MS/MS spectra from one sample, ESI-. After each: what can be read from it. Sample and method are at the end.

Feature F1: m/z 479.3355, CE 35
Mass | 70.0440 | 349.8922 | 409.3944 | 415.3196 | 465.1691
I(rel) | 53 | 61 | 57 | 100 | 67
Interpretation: Tentative composition C28H47O6-. Much of the strong signal is not assigned to this ion. The spectrum may be mixed. It comes off at 2.2 min.

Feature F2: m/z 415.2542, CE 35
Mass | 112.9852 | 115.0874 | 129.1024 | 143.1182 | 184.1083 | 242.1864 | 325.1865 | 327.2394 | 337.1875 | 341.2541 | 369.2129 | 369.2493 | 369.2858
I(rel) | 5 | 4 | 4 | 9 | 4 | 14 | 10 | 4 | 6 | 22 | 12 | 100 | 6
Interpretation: Precursor loses CH2O2 to 369.2493, C2H6O to 369.2129, C2H2O3 to 341.2541. Tentative formulas, best first: C19H35N4O6- (88% of fragment height). It comes off at 1.8 min.

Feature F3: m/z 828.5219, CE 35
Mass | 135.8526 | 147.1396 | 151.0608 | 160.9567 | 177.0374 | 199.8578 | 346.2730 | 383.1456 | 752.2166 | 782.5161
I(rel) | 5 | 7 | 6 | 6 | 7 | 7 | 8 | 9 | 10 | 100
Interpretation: Precursor loses CH2O2 to 782.5161. It comes off at 2.1 min.

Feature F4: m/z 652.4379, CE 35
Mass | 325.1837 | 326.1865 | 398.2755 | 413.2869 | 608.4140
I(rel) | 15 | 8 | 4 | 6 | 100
label | - | C19H24N3O2- | - | - | C30H54N7O6-
Interpretation: C32H58N7O7-; most likely C32H59N7O7 as [M-H]-. No structure assigned. Likely class: Carboxylic acids and derivatives. This ion alone may not settle the call. Confidence 0.88. It comes off at 1.9 min.

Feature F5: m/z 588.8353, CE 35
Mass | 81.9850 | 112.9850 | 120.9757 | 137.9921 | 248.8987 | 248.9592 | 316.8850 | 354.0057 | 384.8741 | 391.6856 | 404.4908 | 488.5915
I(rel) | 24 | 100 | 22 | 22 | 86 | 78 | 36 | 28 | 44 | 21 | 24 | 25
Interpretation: Likely inorganic or metal-containing ion. Confidence 0.80. The spectrum may be mixed. It comes off at 2.3 min.

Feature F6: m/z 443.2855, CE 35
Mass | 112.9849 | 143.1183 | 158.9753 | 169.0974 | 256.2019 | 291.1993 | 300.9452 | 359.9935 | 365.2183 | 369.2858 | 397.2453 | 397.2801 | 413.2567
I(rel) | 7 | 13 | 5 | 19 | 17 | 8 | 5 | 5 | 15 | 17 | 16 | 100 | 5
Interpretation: Precursor loses CH2O2 to 397.2801. The spectrum may be mixed. It comes off at 1.9 min.

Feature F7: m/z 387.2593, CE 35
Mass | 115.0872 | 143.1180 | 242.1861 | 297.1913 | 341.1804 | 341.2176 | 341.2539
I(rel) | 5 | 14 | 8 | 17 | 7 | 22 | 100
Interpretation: Precursor loses CH2O2 to 341.2539, C2H6O to 341.2176. Tentative formulas, best first: C18H35N4O5- (79% of fragment height). It comes off at 1.8 min.

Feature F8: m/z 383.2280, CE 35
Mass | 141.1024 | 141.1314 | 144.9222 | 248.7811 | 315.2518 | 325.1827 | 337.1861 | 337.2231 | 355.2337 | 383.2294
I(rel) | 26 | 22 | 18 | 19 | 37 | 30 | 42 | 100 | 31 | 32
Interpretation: Precursor loses CO to 355.2337, CH2O2 to 337.2231, C2H6O to 337.1861. The spectrum may be mixed. It comes off at 1.8 min.

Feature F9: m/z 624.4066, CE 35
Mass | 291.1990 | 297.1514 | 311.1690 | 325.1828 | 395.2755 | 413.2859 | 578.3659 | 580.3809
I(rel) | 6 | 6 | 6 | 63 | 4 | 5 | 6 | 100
label | - | - | - | - | - | - | C28H48N7O6- | C28H50N7O6-
Interpretation: C30H54N7O7-; most likely C30H55N7O7 as [M-H]-. No structure assigned. Likely class: Carboxylic acids and derivatives. This ion alone may not settle the call. Confidence 0.86. It comes off at 1.9 min.

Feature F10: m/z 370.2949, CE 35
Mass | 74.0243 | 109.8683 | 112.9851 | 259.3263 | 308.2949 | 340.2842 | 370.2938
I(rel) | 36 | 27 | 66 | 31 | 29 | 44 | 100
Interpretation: Tentative composition C21H40NO4-. The spectrum may be mixed. It comes off at 2.3 min.

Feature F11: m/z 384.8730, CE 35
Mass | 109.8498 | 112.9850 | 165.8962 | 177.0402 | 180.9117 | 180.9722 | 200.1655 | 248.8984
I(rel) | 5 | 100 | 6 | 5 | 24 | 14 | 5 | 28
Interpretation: Likely inorganic or metal-containing ion. Confidence 0.80. The spectrum may be mixed. It comes off at 2.4 min.

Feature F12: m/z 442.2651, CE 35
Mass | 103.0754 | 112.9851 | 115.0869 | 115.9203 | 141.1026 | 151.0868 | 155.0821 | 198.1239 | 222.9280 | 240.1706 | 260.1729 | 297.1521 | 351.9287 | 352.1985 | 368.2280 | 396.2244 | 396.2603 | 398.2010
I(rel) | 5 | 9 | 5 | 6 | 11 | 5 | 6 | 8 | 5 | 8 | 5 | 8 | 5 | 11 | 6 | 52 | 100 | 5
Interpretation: Precursor loses CH2O2 to 396.2603, C2H6O to 396.2244. It comes off at 1.8 min.

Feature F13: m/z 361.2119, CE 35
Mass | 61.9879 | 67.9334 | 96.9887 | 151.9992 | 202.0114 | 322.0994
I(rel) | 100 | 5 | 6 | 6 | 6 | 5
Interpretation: Tentative formulas, best first: C20H29N2O4- (57% of fragment height). It comes off at 2.3 min.

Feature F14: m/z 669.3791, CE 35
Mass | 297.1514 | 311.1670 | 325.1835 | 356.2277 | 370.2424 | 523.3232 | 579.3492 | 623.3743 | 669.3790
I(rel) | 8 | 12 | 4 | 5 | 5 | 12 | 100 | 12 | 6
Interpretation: Precursor loses CH2O2 to 623.3743, C6H10O4 to 523.3232. Tentative formulas, best first: C30H57N2O14- (86% of fragment height). It comes off at 1.8 min.

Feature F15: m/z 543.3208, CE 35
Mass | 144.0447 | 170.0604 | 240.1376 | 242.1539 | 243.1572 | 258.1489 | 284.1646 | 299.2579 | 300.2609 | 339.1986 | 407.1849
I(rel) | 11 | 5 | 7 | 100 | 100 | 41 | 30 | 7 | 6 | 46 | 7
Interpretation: Tentative formulas, best first: C34H43N2O4- (80% of fragment height). The spectrum may be mixed. It comes off at 2.0 min.

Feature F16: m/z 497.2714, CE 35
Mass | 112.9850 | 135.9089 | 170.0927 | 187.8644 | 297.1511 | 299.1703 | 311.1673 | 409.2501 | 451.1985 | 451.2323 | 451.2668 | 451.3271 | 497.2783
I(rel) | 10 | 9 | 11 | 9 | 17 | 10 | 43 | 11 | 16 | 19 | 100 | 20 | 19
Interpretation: Precursor loses CH2O2 to 451.2668. It comes off at 1.8 min.

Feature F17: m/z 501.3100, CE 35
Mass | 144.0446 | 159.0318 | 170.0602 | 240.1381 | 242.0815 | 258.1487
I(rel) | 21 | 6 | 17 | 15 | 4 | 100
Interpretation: Tentative formulas, best first: C32H41N2O3- (90% of fragment height). It comes off at 1.9 min.

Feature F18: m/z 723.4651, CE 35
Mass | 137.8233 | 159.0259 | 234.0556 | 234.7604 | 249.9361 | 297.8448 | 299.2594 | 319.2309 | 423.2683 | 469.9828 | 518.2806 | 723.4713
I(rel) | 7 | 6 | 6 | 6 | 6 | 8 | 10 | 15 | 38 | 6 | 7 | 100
label | - | - | - | - | - | - | C18H35O3- | C17H32FO4- | C22H38F3O4- | - | - | C38H66F3O9- precursor
Interpretation: C38H66F3O9-; most likely C36H66O7 as [M+CF3COO]-. No structure assigned. This ion alone may not settle the call. Confidence 0.73. It comes off at 2.1 min.

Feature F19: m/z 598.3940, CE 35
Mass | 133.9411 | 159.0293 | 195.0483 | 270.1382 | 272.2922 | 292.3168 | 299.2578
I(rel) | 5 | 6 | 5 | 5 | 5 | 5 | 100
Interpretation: Tentative formulas, best first: C32H56NO9- (81% of fragment height). It comes off at 2.2 min.

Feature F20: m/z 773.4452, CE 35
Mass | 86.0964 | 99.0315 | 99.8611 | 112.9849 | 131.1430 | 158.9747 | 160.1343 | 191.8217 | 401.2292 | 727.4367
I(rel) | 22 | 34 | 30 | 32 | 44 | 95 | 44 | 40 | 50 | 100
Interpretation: Precursor loses CH2O2 to 727.4367. It comes off at 2.3 min.

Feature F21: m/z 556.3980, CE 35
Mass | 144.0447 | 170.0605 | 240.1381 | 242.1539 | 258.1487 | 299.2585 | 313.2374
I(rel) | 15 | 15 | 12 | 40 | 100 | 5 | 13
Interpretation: Tentative formulas, best first: C34H54NO5- (86% of fragment height); C29H54N3O7- (86% of fragment height). The first would be C34H55NO5 as [M-H]-. If C34H54NO5-: fragments: 313.2374 C18H33O4-, 299.2585 C18H35O3-, 258.1487 C16H20NO2-, 242.1539 C16H20NO-, 240.1381 C16H18NO-, 170.0605 C11H8NO-, 144.0447 C9H6NO-. It comes off at 1.9 min.

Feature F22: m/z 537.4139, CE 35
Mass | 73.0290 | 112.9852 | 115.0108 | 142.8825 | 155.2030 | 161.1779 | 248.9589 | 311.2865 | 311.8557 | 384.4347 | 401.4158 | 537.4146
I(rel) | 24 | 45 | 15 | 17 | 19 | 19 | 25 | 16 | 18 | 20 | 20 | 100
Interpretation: Tentative composition C32H57O6-. A better scan would help confirm this. Much of the strong signal is not assigned to this ion. The spectrum may be mixed. It comes off at 2.3 min.

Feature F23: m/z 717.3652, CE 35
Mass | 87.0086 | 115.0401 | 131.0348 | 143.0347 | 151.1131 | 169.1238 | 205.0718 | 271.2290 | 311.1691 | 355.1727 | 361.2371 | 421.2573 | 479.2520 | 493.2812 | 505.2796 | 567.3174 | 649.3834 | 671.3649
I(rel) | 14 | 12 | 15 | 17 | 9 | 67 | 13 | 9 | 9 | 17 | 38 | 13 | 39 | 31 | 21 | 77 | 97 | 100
label | C3H3O3- | C5H7O3- | C5H7O4- | C6H7O4- | C10H15O- | C10H17O2- | C8H13O6- | C16H31O3- | C13H27O8- | - | - | - | C22H39O11- | C25H42NaO8- | C26H42NaO8- | - | C32H57O13- | C32H56NaO13-
Interpretation: C33H58NaO15-; most likely C32H58O13 as [M-H+HCOONa]-. No structure assigned. This ion alone may not settle the call. Confidence 0.86. It comes off at 1.8 min.

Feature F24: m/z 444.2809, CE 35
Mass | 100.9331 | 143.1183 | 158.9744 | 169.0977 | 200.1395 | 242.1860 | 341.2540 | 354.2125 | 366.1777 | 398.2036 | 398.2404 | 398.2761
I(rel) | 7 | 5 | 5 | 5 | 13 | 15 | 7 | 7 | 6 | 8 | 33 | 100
label | - | C7H15N2O- | - | C8H13N2O2- | C9H18N3O2- | C12H24N3O2- | C17H33N4O3- | C16H28N5O4- | - | - | C18H32N5O5- | C19H36N5O4-
Interpretation: Tentative composition C20H38N5O6-. Confidence 0.63. It comes off at 1.8 min.

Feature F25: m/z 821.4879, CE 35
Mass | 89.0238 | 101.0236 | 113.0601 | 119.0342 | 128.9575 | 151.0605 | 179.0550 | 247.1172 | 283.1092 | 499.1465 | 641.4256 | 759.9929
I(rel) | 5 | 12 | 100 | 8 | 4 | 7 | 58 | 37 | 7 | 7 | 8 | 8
label | C3H5O3- | C4H5O3- | C6H9O2- | C4H7O4- | - | C5H11O5- | C6H11O6- | C11H19O6- | C21H15O- | - | C35H61O10- | -
Interpretation: Tentative composition C41H73O16-. Confidence 0.53. It comes off at 2.2 min.

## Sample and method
Organism or sample type: Homo sapiens
Instrument: Obitrap ID-X Tribrid
Clinical group: deceased body donor
Material: tibial bone
Method: HILIC, negative ESI, metabolomics
Decomposition stage: Skeletonised
Time: 790 days post-mortem
Project: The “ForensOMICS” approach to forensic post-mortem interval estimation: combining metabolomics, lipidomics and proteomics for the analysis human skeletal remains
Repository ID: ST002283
